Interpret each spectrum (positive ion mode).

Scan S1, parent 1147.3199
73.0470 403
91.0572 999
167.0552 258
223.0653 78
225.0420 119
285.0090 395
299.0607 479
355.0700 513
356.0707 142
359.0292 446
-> Reads as siloxane background ion. Retention 3.8 min.

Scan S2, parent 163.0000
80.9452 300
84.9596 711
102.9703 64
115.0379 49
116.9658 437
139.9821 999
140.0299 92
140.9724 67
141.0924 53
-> Reads as inorganic or metal-containing ion. Retention 7.6 min.

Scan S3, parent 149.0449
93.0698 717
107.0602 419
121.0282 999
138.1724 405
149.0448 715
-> Tentative composition C6H13S2+. Retention 10.0 min.

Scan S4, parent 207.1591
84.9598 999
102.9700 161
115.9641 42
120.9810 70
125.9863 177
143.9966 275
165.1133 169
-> Losses from the precursor: C3H6 to 165.1133. Retention 10.1 min.

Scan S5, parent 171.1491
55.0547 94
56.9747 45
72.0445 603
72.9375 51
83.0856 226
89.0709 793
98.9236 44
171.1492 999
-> Main product ions: 89.0709 C3H9N2O+, 72.0445 C3H6NO+. Likely formula C9H18N2O ([M+H]+, ion C9H19N2O+). Retention 13.5 min.
Structure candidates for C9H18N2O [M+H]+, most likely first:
  3-Cyclohexyl-1,1-dimethylurea, CN(C)C(=O)NC1CCCCC1 0.14
  none of these 0.86

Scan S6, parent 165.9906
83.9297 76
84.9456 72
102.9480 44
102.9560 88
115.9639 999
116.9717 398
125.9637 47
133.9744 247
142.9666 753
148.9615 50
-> Reads as inorganic or metal-containing ion. Retention 14.1 min.

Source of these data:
MS platform: Q Exactive
Run type: blank
Method: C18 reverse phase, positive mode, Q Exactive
Project: ONR Primary - Stool
Tags: sleep, GNPS, ONR, Stool, Metabolomics
MassIVE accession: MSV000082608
